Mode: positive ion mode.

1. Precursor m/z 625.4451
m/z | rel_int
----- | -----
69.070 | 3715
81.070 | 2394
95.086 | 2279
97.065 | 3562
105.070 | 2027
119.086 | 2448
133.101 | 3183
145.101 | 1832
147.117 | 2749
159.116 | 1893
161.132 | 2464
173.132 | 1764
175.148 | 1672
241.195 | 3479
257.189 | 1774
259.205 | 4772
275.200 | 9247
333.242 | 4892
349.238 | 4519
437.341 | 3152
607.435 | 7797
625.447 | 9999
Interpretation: Ion formula probably C39H61O6+. Retention time: 452 s.
Assigned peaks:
  625.447 C39H61O6+ precursor
  607.435 C39H59O5+ (loss of H2O)
  349.238 C21H33O4+
  275.200 C18H27O2+
  259.205 C18H27O+
  241.195 C18H25+
  175.148 C13H19+
  173.132 C13H17+
  161.132 C12H17+
  159.116 C12H15+
  147.117 C11H15+
  145.101 C11H13+
  133.101 C10H13+
  119.086 C9H11+
  105.070 C8H9+
  97.065 C6H9O+
  95.086 C7H11+
  81.070 C6H9+
  69.070 C5H9+

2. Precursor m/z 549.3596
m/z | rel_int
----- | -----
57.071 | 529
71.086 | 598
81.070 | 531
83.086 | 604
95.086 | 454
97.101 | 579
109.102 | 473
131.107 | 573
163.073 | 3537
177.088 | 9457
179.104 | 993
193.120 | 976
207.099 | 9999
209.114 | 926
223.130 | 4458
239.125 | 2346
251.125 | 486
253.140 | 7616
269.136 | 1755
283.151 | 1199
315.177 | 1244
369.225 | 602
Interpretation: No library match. Formula: undetermined. Low-mass fragments fit 131.107 C7H15O2+, 97.101 C7H13+, 83.086 C6H11+, 81.070 C6H9+, 71.086 C5H11+. Retention time: 453 s.

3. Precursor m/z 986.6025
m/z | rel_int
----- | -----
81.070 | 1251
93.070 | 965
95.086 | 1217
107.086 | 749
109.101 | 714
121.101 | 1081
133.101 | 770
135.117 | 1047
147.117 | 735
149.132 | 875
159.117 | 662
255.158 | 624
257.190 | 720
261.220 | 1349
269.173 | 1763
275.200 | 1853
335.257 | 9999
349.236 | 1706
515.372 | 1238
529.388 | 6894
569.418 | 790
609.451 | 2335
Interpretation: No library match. Formula: undetermined. Low-mass fragments fit 135.117 C10H15+, 121.101 C9H13+, 109.101 C8H13+, 107.086 C8H11+, 95.086 C7H11+, 93.070 C7H9+, 81.070 C6H9+. Retention time: 455 s.

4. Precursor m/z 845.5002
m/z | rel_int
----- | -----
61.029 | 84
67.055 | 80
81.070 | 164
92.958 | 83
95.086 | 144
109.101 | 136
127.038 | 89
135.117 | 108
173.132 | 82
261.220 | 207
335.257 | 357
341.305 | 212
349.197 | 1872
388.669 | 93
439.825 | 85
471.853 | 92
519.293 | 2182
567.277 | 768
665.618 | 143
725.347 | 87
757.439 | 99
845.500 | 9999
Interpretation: Ion formula probably C45H74NaO13+. This ion alone may not settle the call. Retention time: 458 s.

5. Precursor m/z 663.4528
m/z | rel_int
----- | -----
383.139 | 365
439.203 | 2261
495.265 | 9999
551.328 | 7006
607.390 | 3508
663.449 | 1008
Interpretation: [M+H]+ of C42H63O4P, probably Tris(2,4-di-tert-butylphenyl)phosphate, CC(C)(C)c1ccc(OP(=O)(Oc2ccc(C(C)(C)C)cc2C(C)(C)C)Oc2ccc(C(C)(C)C)cc2C(C)(C)C)c(C(C)(C)C)c1. Retention time: 458 s.

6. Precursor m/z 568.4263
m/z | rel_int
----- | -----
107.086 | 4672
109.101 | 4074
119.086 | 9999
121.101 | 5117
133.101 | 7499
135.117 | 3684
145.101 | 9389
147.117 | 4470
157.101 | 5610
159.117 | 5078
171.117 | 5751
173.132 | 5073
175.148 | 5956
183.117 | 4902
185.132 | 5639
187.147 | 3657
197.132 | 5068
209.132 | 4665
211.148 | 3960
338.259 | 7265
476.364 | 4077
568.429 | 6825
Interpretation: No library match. Formula: undetermined. Low-mass fragments fit 173.132 C13H17+, 159.117 C12H15+, 157.101 C12H13+, 147.117 C11H15+, 135.117 C10H15+, 133.101 C10H13+, 121.101 C9H13+, 119.086 C9H11+, 109.101 C8H13+, 107.086 C8H11+. Retention time: 463 s.

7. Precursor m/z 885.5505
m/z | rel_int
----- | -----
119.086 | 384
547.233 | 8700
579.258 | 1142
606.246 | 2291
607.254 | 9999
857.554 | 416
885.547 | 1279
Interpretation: Ion formula probably C55H73N4O6+. Retention time: 468 s.

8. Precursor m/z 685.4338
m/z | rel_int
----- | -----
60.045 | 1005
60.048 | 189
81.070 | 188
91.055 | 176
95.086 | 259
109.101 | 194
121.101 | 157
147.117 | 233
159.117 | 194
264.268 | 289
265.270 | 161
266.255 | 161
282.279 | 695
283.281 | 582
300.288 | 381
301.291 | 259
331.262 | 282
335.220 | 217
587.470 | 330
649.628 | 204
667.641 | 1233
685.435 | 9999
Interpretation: The ion is C42H63NaO4P+. This ion alone may not settle the call. Retention time: 471 s.

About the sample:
Sample origin: Tradescantia
Instrument: Orbitrap Fusion
Study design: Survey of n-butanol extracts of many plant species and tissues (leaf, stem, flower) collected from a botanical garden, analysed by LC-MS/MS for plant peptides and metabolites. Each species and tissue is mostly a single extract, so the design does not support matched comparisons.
Material: leaf
Setting: botanical garden, adult live plants
Project: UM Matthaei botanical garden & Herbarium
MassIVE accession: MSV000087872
